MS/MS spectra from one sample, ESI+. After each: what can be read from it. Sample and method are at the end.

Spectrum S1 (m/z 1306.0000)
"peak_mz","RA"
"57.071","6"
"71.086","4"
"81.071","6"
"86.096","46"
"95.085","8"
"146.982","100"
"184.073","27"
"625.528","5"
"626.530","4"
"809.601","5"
Small ions: 95.085 C7H11+, 86.096 C5H12N+, 81.071 C6H9+, 57.071 C4H9+. No confident formula. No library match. Observed at 352 s.

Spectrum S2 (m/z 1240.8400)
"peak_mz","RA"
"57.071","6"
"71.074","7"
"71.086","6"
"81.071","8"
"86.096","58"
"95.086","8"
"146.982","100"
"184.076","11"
Small ions: 95.086 C7H11+, 86.096 C5H12N+, 81.071 C6H9+, 71.086 C5H11+, 57.071 C4H9+. No confident formula. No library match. Observed at 459 s.

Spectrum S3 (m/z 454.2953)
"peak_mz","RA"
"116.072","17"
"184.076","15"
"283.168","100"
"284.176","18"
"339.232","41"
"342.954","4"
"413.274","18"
Tentative formulas, best first: C28H40NO4+ 0.75. If right, neutral C28H39NO4, [M+H]+. Assuming C28H40NO4+: fragments: 339.232 C23H31O2+, 283.168 C19H23O2+, 184.076 C12H10NO+, 116.072 C5H10NO2+. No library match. Observed at 277 s.

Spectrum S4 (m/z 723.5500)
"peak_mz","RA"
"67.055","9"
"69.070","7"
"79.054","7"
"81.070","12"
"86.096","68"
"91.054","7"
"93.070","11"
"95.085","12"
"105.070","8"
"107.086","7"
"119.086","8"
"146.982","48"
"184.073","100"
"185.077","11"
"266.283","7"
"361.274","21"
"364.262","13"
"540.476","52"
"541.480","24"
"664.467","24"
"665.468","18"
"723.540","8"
Small ions: 119.086 C9H11+, 107.086 C8H11+, 105.070 C8H9+, 95.085 C7H11+, 93.070 C7H9+, 91.054 C7H7+, 86.096 C5H12N+, 81.070 C6H9+, 79.054 C6H7+, 69.070 C5H9+, 67.055 C5H7+. No confident formula. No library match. Observed at 324 s.

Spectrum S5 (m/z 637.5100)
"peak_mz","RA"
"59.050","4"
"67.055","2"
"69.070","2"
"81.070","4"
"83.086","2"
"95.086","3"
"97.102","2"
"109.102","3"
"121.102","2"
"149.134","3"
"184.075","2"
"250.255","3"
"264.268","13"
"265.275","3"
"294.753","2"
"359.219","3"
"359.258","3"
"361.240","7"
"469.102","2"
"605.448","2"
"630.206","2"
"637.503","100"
Small ions: 121.102 C9H13+, 109.102 C8H13+, 97.102 C7H13+, 95.086 C7H11+, 83.086 C6H11+, 81.070 C6H9+, 69.070 C5H9+, 67.055 C5H7+, 59.050 C3H7O+. No confident formula. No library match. Observed at 347 s.

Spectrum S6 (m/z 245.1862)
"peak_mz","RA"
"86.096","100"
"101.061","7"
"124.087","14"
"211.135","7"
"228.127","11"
Likely Leucylleucine, CC(C)CC(N)C(=O)NC(CC(C)C)C(=O)O or a close isomer (C12H24N2O3, [M+H]+). Likely class: Carboxylic acids and derivatives. Confidence 0.73. Observed at 138 s.
Fragment ions: 86.096 C5H12N+; 101.061 C5H9O2+
Candidates for C12H24N2O3 [M+H]+, with the chance of each: Leucylleucine, CC(C)CC(N)C(=O)NC(CC(C)C)C(=O)O (25%); H-Leu-Ile-OH, CCC(C)C(NC(=O)C(N)CC(C)C)C(=O)O (5%); H-Ile-Leu-OH, CCC(C)C(N)C(=O)NC(CC(C)C)C(=O)O (4%); Isoleucylisoleucine, CCC(C)C(N)C(=O)NC(C(=O)O)C(C)CC (3%); something else (63%)

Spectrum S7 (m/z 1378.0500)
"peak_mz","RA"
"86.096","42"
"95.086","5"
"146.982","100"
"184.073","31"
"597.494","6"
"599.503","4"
Small ions: 95.086 C7H11+, 86.096 C5H12N+. No confident formula. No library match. Observed at 368 s.

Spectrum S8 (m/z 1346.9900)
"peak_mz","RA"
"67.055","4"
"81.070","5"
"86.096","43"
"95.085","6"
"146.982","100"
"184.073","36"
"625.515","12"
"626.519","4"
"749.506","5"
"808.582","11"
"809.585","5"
Small ions: 95.085 C7H11+, 86.096 C5H12N+, 81.070 C6H9+. No confident formula. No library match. Observed at 339 s.

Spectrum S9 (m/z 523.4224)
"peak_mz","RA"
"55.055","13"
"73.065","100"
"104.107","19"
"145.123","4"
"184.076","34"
Small ions: 104.107 C5H14NO+, 55.055 C4H7+. Possible markers: 104.107 (choline). Tentative formulas, best first: C34H55N2O2+ 0.13. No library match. Observed at 275 s.

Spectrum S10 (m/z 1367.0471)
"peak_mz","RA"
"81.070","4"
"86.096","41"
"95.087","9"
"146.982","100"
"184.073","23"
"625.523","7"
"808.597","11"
Small ions: 95.087 C7H11+, 86.096 C5H12N+. No confident formula. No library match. Observed at 367 s.

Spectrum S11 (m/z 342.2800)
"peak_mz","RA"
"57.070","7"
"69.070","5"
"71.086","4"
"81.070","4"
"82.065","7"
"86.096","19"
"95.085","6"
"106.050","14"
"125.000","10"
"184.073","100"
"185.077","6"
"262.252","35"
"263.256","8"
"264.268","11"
Small ions: 106.050 C3H8NO3+, 95.085 C7H11+, 86.096 C5H12N+, 82.065 C5H8N+, 57.070 C4H9+. No confident formula. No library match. Observed at 322 s.

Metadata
Source: Homo sapiens
Instrument: Q Exactive
Preparation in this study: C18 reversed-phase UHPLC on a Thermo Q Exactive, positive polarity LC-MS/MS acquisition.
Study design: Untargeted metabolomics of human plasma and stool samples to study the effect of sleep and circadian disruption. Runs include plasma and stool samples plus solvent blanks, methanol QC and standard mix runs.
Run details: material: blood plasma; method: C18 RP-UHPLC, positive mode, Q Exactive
Project: ONR HumanStudy
